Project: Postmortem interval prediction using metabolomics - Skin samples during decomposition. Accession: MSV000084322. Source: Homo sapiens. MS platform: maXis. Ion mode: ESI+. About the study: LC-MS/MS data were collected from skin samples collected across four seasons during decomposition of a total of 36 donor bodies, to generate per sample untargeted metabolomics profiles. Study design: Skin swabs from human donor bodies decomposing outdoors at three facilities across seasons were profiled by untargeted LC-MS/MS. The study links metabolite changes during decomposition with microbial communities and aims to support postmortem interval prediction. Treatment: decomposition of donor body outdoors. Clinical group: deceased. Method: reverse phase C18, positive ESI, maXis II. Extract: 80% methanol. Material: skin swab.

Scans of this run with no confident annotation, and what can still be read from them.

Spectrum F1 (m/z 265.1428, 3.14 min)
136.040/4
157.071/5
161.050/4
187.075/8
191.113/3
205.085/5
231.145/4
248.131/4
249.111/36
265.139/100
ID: Ranked ion formulas (unconfirmed): C15H21O4+ 0.31. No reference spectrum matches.

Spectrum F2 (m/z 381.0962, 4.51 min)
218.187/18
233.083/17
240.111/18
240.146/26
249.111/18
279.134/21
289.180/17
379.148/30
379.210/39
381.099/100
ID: No formula scored well. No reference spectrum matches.

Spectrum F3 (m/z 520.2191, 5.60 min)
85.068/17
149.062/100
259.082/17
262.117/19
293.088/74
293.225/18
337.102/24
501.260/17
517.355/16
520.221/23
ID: Ion formula C26H34NO10+; adduct and structure open. This scan alone may not settle the call.

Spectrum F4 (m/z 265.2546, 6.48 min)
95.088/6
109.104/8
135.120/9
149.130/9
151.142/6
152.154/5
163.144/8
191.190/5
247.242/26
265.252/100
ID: Ion formula C18H33O+; adduct and structure open. This scan alone may not settle the call.

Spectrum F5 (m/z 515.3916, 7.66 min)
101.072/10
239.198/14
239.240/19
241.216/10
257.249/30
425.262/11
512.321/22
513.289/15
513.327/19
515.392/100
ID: Small ions: 101.072 C4H9N2O+. No formula scored well. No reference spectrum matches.
